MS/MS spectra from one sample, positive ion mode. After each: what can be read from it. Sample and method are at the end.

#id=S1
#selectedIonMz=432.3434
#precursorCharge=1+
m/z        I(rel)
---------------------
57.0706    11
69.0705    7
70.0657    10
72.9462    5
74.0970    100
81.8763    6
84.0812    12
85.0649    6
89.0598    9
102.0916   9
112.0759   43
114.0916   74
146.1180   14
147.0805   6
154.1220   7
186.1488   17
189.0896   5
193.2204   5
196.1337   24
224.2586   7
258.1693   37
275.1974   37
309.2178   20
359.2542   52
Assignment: Small ions: 147.0805 C10H11O+, 146.1180 C7H16NO2+, 114.0916 C6H12NO+, 112.0759 C6H10NO+, 102.0916 C5H12NO+, 89.0598 C4H9O2+, 85.0649 C5H9O+, 84.0812 C5H10N+, 74.0970 C4H12N+, 70.0657 C4H8N+, 69.0705 C5H9+. Ranked ion formulas (unconfirmed): C22H46N3O5+ (score 0.47, explains 76%). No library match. tR 5.5 min.

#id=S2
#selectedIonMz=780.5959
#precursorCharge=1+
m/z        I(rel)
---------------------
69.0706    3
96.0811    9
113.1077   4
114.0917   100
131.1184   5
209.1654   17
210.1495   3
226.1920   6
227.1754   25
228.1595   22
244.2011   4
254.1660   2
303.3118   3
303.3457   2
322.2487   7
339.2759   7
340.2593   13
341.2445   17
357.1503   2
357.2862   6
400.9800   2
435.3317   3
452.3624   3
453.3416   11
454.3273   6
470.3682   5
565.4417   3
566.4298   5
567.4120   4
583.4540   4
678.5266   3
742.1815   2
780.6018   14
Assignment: Small ions: 114.0917 C6H12NO+, 96.0811 C6H10N+. Formula: undetermined. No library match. tR 5.5 min.

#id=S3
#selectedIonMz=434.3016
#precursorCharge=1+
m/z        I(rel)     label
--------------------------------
57.0706    9          C4H9+
74.0971    100        C4H12N+
95.0861    6          C7H11+
96.0809    6          C6H10N+
98.1306    5
114.0918   42         C6H12NO+
145.0665   5
145.1007   7          C11H13+
159.0816   6          C11H11O+
171.1172   5          C13H15+
194.1186   12         C11H16NO2+
211.1119   6          C15H15O+
212.1062   6
219.1908   10
219.2156   11
230.1178   19         C14H16NO2+
303.3085   7
329.2928   5
372.7046   5
398.1696   6
402.2618   6
Assignment: Tentative composition C24H40N3O4+. Another ion of the same compound would help confirm this. Confidence 0.64. tR 5.5 min.

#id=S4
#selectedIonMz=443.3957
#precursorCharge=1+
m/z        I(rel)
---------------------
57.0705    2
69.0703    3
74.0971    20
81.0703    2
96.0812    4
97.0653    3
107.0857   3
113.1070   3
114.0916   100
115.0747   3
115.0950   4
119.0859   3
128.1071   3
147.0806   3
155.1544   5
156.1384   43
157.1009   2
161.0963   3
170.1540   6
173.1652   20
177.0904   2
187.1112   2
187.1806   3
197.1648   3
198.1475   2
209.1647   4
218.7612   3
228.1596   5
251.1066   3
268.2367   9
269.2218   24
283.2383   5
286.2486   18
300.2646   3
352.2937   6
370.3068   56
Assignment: Small ions: 173.1652 C9H21N2O+, 170.1540 C10H20NO+, 156.1384 C9H18NO+, 114.0916 C6H12NO+, 74.0971 C4H12N+. Ranked ion formulas (unconfirmed): C24H51N4O3+ (score 0.16, explains 66%). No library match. tR 5.5 min.

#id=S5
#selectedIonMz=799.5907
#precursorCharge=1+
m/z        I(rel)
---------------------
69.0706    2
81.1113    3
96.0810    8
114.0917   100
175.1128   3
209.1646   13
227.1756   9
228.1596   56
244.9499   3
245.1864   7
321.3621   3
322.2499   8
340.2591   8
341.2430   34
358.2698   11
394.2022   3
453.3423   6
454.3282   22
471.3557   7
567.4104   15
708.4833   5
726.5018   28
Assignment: Small ions: 114.0917 C6H12NO+, 96.0810 C6H10N+. Formula: undetermined. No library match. tR 5.5 min.

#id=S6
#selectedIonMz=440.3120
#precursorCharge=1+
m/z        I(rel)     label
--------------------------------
69.0706    5          C5H9+
74.0970    22         C4H12N+
95.0496    7          C6H7O+
96.0812    12         C6H10N+
112.0760   12         C6H10NO+
113.1075   2
114.0916   100        C6H12NO+
115.0758   2
132.1021   12         C6H14NO2+
164.1069   3
182.1175   6          C10H16NO2+
196.1331   2
198.1489   2
207.1494   4          C12H19N2O+
208.1332   27         C12H18NO2+
217.1284   3
222.1127   3
225.1597   10         C12H21N2O2+
226.1438   6          C12H20NO3+
227.1756   2
228.1595   10         C12H22NO3+
242.1752   3
243.1702   7          C12H23N2O3+
245.1862   7          C12H25N2O3+
321.2180   3
338.2438   6          C18H32N3O3+
339.2279   9          C18H31N2O4+
367.2225   2
Assignment: Tentative composition C23H42N3O5+. Confidence 0.75. tR 5.4 min.

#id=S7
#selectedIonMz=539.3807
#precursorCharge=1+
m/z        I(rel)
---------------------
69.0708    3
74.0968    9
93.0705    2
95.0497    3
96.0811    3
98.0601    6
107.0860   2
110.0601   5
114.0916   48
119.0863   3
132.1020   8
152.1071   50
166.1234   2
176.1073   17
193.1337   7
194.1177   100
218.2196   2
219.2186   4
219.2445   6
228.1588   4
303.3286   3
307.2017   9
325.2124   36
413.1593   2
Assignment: Small ions: 152.1071 C9H14NO+, 132.1020 C6H14NO2+, 114.0916 C6H12NO+, 110.0601 C6H8NO+, 98.0601 C5H8NO+, 74.0968 C4H12N+. Ranked ion formulas (unconfirmed): C28H51N4O6+ (score 0.20, explains 91%). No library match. tR 5.5 min.

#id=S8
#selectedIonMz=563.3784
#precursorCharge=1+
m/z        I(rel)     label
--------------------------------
74.0970    42         C4H12N+
114.0914   22         C6H12NO+
189.0905   5
251.7634   5
303.3413   6
490.3379   5          C26H47N2NaO5+•
563.3770   100        C28H52N4NaO6+ precursor
Assignment: Likely formula C28H52N4O6 ([M+Na]+, ion C28H52N4NaO6+). Another ion of the same compound would help confirm this. Confidence 0.88. tR 5.5 min.

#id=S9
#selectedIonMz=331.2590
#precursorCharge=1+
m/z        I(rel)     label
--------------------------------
57.0706    9          C4H9+
69.0705    2
71.0498    4
74.0970    100        C4H12N+
96.0811    3
98.0605    3
114.0916   24         C6H12NO+
115.0951   3
146.1175   6          C7H16NO2+
152.1070   26         C9H14NO+
176.1071   10         C11H14NO+
194.1176   76
226.1437   40
258.1699   5          C13H24NO4+
313.1797   2
Assignment: Tentative composition C17H35N2O4+. Confidence 0.56. tR 5.4 min.

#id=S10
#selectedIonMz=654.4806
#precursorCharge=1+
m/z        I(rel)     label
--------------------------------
69.0701    3
74.0969    5          C4H12N+
96.0815    12         C6H10N+
100.0762   14         C5H10NO+
101.0600   2
113.1075   5          C6H13N2+
114.0916   100        C6H12NO+
118.0864   3
197.1654   4
209.1653   12         C12H21N2O+
210.1485   3
214.1433   24
224.2564   3
226.1908   3
227.1757   7          C12H23N2O2+
228.1599   19         C12H22NO3+
231.1704   7          C11H23N2O3+
265.8934   2
280.1890   2
322.2489   7          C18H32N3O2+
326.2408   3
327.2281   14         C17H31N2O4+
340.2608   5          C18H34N3O3+
341.2447   11         C18H33N2O4+
344.2530   8
361.1269   2
439.3280   6          C23H43N4O4+
440.3118   9          C23H42N3O5+
454.3260   4          C19H44N5O7+
457.3373   8
552.4069   6
553.3950   8
570.4210   4
636.4654   6
654.4811   11         C34H64N5O7+ precursor
Assignment: Tentative composition C34H64N5O7+. Confidence 0.53. tR 5.5 min.

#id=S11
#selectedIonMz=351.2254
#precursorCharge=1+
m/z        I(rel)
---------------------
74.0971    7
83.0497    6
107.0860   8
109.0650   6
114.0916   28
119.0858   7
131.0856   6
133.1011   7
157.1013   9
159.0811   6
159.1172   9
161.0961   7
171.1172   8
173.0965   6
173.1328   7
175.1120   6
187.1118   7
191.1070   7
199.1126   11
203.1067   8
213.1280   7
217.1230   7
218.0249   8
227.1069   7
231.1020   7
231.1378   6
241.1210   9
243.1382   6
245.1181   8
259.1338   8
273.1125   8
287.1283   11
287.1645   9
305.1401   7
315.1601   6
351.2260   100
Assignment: Small ions: 133.1011 C10H13+, 131.0856 C10H11+, 119.0858 C9H11+, 114.0916 C6H12NO+, 109.0650 C7H9O+, 107.0860 C8H11+, 83.0497 C5H7O+. Formula: undetermined. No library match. tR 5.6 min.

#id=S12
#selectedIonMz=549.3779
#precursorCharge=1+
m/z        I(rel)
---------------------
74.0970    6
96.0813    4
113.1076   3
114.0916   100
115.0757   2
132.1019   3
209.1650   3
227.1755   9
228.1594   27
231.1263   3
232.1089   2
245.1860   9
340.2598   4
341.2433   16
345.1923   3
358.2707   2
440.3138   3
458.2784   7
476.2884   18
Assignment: Small ions: 114.0916 C6H12NO+, 74.0970 C4H12N+. Formula: undetermined. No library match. tR 5.5 min.

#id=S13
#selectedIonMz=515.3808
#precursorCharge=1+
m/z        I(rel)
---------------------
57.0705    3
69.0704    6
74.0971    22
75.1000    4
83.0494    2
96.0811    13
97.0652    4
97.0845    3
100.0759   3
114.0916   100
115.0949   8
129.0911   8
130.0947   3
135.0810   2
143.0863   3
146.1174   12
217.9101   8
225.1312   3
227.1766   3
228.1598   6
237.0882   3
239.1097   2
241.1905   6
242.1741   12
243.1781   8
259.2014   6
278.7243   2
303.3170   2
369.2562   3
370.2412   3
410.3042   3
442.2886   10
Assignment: Small ions: 129.0911 C7H13O2+, 114.0916 C6H12NO+, 96.0811 C6H10N+, 69.0704 C5H9+. Formula: undetermined. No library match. tR 5.5 min.

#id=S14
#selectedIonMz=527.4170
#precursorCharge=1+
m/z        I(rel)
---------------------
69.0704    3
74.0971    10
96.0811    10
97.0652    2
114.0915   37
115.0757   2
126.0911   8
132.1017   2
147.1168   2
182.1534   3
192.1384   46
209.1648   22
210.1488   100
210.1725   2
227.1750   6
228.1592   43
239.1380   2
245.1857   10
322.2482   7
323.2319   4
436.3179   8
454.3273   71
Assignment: Small ions: 114.0915 C6H12NO+, 96.0811 C6H10N+, 74.0971 C4H12N+. Formula: undetermined. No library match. tR 5.4 min.

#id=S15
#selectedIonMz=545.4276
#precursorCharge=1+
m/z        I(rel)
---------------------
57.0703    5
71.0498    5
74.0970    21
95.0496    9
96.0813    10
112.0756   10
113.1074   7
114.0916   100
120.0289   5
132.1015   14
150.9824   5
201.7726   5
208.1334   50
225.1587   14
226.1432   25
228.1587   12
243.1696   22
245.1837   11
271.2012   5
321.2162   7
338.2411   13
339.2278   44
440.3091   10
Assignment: Small ions: 114.0916 C6H12NO+, 113.1074 C6H13N2+, 112.0756 C6H10NO+, 96.0813 C6H10N+, 95.0496 C6H7O+, 74.0970 C4H12N+, 57.0703 C4H9+. Formula: undetermined. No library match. tR 5.4 min.

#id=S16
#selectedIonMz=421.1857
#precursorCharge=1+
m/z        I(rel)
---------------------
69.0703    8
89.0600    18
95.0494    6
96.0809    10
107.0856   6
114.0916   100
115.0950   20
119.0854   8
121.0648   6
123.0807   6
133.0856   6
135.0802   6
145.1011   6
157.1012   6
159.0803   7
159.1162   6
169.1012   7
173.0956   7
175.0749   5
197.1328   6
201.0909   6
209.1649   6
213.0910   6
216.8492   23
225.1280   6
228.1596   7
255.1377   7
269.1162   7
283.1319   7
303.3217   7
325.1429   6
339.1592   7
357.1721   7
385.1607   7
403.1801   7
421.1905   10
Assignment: The ion is C22H29O8+. Another ion of the same compound would help confirm this. Much of the strong signal is not assigned to this ion. tR 5.4 min.

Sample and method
Source given for the study: environmental samples
Acquired on: Q Exactive HF
Preparation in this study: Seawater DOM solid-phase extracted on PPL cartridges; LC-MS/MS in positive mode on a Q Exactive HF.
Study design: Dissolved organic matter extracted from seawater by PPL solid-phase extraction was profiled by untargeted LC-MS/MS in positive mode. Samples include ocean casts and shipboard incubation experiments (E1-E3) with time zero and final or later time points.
Setting: incubation experiment E1
Extract: PPL solid-phase extraction
Method: LC-MS/MS positive mode, Q Exactive HF
Material: seawater dissolved organic matter
Dataset: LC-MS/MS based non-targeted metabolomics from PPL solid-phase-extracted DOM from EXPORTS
Keywords: DOM, LC-MS/MS
Accession: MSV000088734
